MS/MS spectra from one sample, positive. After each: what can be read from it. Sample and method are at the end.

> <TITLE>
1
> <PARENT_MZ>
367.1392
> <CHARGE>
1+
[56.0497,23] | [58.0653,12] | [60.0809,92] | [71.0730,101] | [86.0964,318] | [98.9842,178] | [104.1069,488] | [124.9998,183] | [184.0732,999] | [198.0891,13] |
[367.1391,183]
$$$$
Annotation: Ion formula probably C10H29N2O8P2+. Estimated probability 0.64. Observed at 546 s. Energy setting: 57.

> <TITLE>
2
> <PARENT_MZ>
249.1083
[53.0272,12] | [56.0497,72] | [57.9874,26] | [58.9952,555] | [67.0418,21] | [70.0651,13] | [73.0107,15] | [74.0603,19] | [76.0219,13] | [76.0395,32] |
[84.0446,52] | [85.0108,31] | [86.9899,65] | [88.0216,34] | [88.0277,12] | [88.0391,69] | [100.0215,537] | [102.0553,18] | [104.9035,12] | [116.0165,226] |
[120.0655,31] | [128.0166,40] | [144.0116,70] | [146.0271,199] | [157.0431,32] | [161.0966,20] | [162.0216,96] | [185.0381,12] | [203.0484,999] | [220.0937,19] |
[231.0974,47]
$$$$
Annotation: The ion is C9H17N2O6+. A better scan would help confirm this. Some main peaks are unassigned, so the spectrum may be mixed. The spectrum may be mixed. Observed at 549 s. Energy setting: 57.

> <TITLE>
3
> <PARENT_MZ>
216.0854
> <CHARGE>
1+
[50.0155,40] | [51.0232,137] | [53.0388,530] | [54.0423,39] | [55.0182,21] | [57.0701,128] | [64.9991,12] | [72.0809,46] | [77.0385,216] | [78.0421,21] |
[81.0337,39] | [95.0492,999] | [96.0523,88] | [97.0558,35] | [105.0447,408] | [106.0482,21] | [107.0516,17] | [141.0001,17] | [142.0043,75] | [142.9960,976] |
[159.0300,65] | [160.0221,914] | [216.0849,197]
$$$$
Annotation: Precursor loses C4H8 to 160.0221. Fragments with one fitting formula: 105.0447 C6H5N2+, 95.0492 C6H7O+, 53.0388 C4H5+. No confident formula. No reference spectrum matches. Observed at 551 s. Energy setting: 57.

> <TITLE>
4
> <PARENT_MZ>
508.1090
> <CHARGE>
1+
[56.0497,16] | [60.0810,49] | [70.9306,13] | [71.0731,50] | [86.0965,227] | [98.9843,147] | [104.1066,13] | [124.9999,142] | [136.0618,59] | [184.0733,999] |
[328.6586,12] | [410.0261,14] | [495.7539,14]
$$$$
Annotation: Fragments with one fitting formula: 136.0618 C5H6N5+, 86.0965 C5H12N+. No confident formula. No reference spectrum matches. Observed at 547 s. Energy setting: 57.

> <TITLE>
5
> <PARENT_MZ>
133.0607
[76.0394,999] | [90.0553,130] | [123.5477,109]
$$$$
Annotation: Precursor loses HNCO to 90.0553. The ion is C4H9N2O3+. Estimated probability 1.00. Observed at 549 s. Energy setting: 57.

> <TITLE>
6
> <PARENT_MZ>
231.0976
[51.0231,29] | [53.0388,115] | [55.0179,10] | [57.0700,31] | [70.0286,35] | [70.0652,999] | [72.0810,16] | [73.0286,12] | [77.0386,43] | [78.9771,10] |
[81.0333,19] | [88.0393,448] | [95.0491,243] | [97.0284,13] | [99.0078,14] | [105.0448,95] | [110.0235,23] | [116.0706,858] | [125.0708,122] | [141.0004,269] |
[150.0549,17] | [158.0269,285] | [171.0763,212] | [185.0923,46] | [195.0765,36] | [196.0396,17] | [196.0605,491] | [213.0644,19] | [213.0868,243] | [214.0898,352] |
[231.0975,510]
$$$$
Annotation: Precursor loses H2O + NH3 to 196.0605. [M+H]+ of C9H14N2O5; a weak lead is Aspartyl-proline, NC(CC(=O)O)C(=O)N1CCCC1C(=O)O or something close to it. Estimated probability 0.68. The spectrum may be mixed. Observed at 543 s. Energy setting: 57.
Possible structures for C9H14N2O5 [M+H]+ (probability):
Aspartyl-proline, NC(CC(=O)O)C(=O)N1CCCC1C(=O)O, p=68%
none of these, p=32%

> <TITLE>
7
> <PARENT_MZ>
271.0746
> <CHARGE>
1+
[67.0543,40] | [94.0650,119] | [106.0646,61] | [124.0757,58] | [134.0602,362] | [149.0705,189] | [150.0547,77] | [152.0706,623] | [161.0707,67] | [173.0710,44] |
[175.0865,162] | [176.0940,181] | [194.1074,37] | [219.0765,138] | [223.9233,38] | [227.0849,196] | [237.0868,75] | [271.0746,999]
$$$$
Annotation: Precursor loses H2S to 237.0868, CO2 to 227.0849. Tentatively Cc1ncc(CO)c(C2NC(C(=O)O)CS2)c1O (C11H14N2O4S, [M+H]+). Class: Carboxylic acids and derivatives. Estimated probability 0.55. Observed at 546 s. Energy setting: 57.
Possible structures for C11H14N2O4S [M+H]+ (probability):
Cc1ncc(CO)c(C2NC(C(=O)O)CS2)c1O, p=55%
Cc1ncc(CO)c(C=NC(CS)C(=O)O)c1O (in silico), p=7%
none of these, p=38%

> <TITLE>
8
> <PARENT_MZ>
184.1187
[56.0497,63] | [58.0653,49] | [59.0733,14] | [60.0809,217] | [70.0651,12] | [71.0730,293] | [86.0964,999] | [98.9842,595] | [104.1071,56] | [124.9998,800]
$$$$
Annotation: Fragments with one fitting formula: 104.1071 C5H14NO+, 60.0809 C3H10N+. No confident formula. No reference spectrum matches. The spectrum may be mixed. Observed at 547 s. Energy setting: 57.

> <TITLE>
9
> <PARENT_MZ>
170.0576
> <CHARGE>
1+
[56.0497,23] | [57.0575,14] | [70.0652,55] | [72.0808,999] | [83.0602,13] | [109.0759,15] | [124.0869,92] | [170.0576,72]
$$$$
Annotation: Precursor loses H3PO4 to 72.0808. [M+H]+ of C4H12NO4P, probably Demanyl phosphate, CN(C)CCOP(=O)(O)O. Estimated probability 0.80. Observed at 546 s. Energy setting: 57.
Possible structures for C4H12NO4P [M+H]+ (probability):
Demanyl phosphate, CN(C)CCOP(=O)(O)O, p=80%
none of these, p=20%

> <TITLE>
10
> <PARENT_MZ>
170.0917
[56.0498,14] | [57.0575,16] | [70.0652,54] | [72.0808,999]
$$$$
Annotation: Likely formula C7H11N3O2 ([M+H]+, ion C7H12N3O2+). Estimated probability 0.87. Observed at 547 s. Energy setting: 57.
Possible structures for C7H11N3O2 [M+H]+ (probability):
1-Methyl-L-histidine, Cn1cnc(CC(N)C(=O)O)c1, p=22%
none of these, p=78%

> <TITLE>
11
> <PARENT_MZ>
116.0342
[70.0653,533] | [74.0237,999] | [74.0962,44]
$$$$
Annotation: Precursor loses C2H2O to 74.0237. The ion is C4H6NO3+. A better scan would help confirm this. Estimated probability 0.97. The spectrum may be mixed. Observed at 550 s. Energy setting: 57.

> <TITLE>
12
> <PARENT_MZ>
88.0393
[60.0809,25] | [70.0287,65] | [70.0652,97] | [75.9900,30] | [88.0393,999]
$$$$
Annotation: Precursor loses H2O to 70.0287. The ion is C3H6NO2+. Possibly formed in the source. Observed at 549 s. Energy setting: 57.

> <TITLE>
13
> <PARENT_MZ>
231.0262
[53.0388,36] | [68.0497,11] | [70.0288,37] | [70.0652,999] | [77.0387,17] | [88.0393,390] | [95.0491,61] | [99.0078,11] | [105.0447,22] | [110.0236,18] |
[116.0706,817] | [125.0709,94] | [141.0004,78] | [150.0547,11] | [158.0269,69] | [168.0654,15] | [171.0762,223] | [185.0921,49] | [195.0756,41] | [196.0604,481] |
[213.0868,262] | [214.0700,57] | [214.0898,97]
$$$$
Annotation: Ion formula probably C8H11N2O2S2+. A better scan would help confirm this. The spectrum may be mixed. Observed at 545 s. Energy setting: 57.

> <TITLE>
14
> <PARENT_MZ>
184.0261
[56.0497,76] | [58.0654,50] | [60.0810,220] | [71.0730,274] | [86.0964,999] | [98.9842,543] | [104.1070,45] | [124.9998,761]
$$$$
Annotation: Fragments with one fitting formula: 60.0810 C3H10N+, 56.0497 C3H6N+. No confident formula. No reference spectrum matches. The spectrum may be mixed. Observed at 548 s. Energy setting: 57.

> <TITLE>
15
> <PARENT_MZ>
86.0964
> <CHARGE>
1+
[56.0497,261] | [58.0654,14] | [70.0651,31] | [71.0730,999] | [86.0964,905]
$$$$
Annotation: Likely formula C5H11N ([M+H]+, ion C5H12N+). A better scan would help confirm this. Estimated probability 0.82. Observed at 547 s. Energy setting: 57.
Possible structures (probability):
diethyl(methanidylidene)azanium, [CH-]=[N+](CC)CC as [M+H]+, p=11%
n,n,n-trimethylethenaminium, C=C[N+](C)(C)C as [M]+, p=8%
2-ethyl-1-methylaziridine, CCC1CN1C as [M+H]+, p=5%
none of these, p=76%

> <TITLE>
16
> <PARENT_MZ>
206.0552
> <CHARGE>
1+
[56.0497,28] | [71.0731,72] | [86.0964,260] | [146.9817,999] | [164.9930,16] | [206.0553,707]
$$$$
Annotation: Precursor loses C3H9N to 146.9817. [M+Na]+ of C5H14NO4P, probably Phosphocholine, C[N+](C)(C)CCOP(=O)([O-])O. Estimated probability 0.89. Observed at 546 s. Energy setting: 57.
Possible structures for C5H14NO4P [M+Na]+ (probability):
Phosphocholine, C[N+](C)(C)CCOP(=O)([O-])O, p=89%
none of these, p=11%

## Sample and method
Species: Homo sapiens
Mass spectrometer: Thermo Q Exactive HF hybrid Orbitrap
Study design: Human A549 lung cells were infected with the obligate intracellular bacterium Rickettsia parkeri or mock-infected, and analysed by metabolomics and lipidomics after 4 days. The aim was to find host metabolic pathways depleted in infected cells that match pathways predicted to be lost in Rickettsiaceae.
Strain: A549
Treatment: mock infection (DMEM only)
Material: A549 cells
Time: 4 days
Run details: genotype: Human
Title: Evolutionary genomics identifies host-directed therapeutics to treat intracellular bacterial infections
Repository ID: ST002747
